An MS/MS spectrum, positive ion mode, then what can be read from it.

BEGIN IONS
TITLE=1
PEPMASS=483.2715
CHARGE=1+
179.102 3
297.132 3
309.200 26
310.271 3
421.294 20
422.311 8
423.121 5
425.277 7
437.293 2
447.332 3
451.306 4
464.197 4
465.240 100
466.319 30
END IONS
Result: Composition C27H40NaO6+; not identified further. This ion alone may not settle the call. Much of the strong signal is not assigned to this ion. RT = 174 s

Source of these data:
Organism or sample type: Homo sapiens
Mass spectrometer: LTQ Velos ETD
Preparation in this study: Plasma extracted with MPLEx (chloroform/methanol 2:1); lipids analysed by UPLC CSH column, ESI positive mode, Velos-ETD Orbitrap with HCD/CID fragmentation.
Material: blood plasma
Method: LC-MS/MS lipidomics, positive mode
Clinical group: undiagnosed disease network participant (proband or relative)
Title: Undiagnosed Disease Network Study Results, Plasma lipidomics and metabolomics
